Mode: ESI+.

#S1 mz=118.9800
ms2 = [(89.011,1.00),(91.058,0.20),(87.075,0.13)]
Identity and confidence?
Likely inorganic or metal-containing ion. This scan alone may not settle the call. Estimated probability 0.78. Eluted at 639 s.

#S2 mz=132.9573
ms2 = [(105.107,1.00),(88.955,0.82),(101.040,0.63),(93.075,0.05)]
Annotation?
Likely inorganic or metal-containing ion. This scan alone may not settle the call. Estimated probability 0.70. Eluted at 639 s.

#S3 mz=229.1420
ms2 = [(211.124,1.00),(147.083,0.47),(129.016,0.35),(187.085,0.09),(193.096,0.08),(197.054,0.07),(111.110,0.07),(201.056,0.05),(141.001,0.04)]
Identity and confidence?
Tentative composition C12H21O4+. This scan alone may not settle the call. Some main peaks are unassigned, so the spectrum may be mixed. Eluted at 640 s.

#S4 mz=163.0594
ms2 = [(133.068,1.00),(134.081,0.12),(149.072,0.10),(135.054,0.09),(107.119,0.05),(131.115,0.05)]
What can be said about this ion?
Tentative composition C6H11O5+. This scan alone may not settle the call. Some main peaks are unassigned, so the spectrum may be mixed. Eluted at 640 s.

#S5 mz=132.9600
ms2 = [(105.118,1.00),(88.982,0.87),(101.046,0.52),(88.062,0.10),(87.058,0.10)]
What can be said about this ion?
Likely inorganic or metal-containing ion. This scan alone may not settle the call. Estimated probability 0.78. Eluted at 640 s.

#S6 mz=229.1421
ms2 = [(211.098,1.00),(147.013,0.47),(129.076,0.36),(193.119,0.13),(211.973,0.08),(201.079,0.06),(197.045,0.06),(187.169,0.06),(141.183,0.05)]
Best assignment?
Tentative composition C12H21O4+. This scan alone may not settle the call. Some main peaks are unassigned, so the spectrum may be mixed. Eluted at 641 s.

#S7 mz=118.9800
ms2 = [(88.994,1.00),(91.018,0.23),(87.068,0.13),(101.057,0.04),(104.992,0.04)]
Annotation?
Likely inorganic or metal-containing ion. This scan alone may not settle the call. Estimated probability 0.78. Eluted at 641 s.

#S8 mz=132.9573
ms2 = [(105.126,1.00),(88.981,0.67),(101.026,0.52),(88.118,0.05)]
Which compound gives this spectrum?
Likely inorganic or metal-containing ion. This scan alone may not settle the call. Estimated probability 0.66. Eluted at 641 s.

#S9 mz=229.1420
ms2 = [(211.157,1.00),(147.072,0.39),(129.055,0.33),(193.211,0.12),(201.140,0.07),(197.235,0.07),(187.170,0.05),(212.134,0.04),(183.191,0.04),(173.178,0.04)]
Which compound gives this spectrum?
Tentative composition C12H21O4+. This scan alone may not settle the call. Some main peaks are unassigned, so the spectrum may be mixed. Eluted at 641 s.

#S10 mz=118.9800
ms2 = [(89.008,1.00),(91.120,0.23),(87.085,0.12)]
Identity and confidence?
Likely inorganic or metal-containing ion. This scan alone may not settle the call. Estimated probability 0.78. Eluted at 642 s.

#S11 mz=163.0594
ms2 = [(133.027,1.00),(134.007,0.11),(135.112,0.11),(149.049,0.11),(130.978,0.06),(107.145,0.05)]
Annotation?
Tentative composition C6H11O5+. This scan alone may not settle the call. Some main peaks are unassigned, so the spectrum may be mixed. Eluted at 642 s.

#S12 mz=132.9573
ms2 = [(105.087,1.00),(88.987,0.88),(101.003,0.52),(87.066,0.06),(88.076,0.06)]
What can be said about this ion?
Likely inorganic or metal-containing ion. This scan alone may not settle the call. Estimated probability 0.63. Eluted at 642 s.

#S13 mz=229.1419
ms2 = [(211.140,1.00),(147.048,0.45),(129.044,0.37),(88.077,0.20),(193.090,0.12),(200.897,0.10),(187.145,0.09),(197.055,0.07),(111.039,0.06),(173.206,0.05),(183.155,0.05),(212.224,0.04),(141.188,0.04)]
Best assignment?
Tentative composition C12H21O4+. This scan alone may not settle the call. Some main peaks are unassigned, so the spectrum may be mixed. Eluted at 642 s.

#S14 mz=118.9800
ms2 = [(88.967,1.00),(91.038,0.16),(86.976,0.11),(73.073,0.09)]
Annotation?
Likely inorganic or metal-containing ion. Estimated probability 0.80. Eluted at 643 s.

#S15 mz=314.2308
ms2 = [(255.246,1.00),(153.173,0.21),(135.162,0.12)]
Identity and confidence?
Tentative composition C17H32NO4+. This scan alone may not settle the call. Some main peaks are unassigned, so the spectrum may be mixed. Eluted at 643 s.

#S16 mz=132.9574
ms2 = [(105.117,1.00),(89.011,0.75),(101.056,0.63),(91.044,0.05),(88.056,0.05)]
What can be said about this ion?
Likely inorganic or metal-containing ion. This scan alone may not settle the call. Estimated probability 0.60. Eluted at 643 s.

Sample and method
Organism or sample type: Homo sapiens
Instrument: LTQ Orbitrap Velos (Thermo Scientific)
Material: maternal plasma
Study: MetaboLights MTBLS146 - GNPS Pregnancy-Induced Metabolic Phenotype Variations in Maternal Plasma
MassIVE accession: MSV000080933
